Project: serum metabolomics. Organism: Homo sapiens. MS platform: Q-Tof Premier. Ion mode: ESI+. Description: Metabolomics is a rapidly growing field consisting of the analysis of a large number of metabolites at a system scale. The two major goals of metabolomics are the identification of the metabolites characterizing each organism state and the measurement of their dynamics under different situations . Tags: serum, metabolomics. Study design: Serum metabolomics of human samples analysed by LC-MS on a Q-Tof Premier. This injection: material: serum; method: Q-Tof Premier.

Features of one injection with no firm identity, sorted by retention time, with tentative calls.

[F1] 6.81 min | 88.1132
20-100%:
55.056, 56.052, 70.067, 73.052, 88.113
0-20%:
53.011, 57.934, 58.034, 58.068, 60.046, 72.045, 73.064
Unknown.

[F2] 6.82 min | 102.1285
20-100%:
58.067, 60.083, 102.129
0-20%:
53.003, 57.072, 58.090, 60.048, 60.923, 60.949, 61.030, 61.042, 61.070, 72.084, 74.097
Neutral losses: C2H4 to 74.097, C2H7N to 57.072. Ion formula C6H16N+; adduct and structure open. Much of the strong signal is not assigned to this ion.

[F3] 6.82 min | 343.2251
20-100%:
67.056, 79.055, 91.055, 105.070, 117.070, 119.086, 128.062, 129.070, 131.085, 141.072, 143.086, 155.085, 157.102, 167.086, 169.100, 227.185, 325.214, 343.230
Peaks explained: 157.102 C12H13+, 143.086 C11H11+, 117.070 C9H9+, 79.055 C6H7+. Ion formula C22H31O3+; adduct and structure open. Confidence 1.00.
Ranked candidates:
  Iloprost, CC#CCC(C)C(O)C=CC1C(O)CC2CC(=CCCCC(=O)O)CC21 as [M+H-H2O]+: 30%
  CCC=CCC1OC1=CC=CCC=CCC=CCC=CCCC(=O)O as [M+H]+: 5%
  not listed: 65%

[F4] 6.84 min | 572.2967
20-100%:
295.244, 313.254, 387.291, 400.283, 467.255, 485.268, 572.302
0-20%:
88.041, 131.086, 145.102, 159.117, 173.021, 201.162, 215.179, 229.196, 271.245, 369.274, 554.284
Main product ions: 387.291 C25H39O3+, 313.254 C22H33O+. Tentatively the lipid LPS 22:5 (C28H46NO9P, [M+H]+). Confidence 0.60.

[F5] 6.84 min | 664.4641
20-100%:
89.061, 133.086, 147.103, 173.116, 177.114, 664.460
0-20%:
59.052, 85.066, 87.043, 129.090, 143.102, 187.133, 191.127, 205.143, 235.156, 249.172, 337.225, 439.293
Low-mass fragments fit 89.061 C4H9O2+, 87.043 C4H7O2+. Commonly read as 89.061 (polyethylene glycol unit), though other structures fit.

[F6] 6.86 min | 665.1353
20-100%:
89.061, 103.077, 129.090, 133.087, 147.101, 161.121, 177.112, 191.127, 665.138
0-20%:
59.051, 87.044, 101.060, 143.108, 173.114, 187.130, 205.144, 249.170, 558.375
Low-mass fragments fit 143.108 C8H15O2+, 103.077 C5H11O2+, 89.061 C4H9O2+, 87.044 C4H7O2+, 59.051 C3H7O+. Commonly read as 89.061 (polyethylene glycol unit), though other structures fit.

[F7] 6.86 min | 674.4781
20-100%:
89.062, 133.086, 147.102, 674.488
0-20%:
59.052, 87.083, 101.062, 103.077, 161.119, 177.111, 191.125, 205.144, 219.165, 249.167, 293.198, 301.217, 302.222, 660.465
Low-mass fragments fit 103.077 C5H11O2+, 101.062 C5H9O2+.

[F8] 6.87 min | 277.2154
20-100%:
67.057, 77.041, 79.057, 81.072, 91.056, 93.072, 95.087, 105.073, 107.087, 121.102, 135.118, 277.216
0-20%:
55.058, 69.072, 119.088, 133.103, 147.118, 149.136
Ion formula C18H29O2+; adduct and structure open. This scan alone may not settle the call. Much of the strong signal is not assigned to this ion.
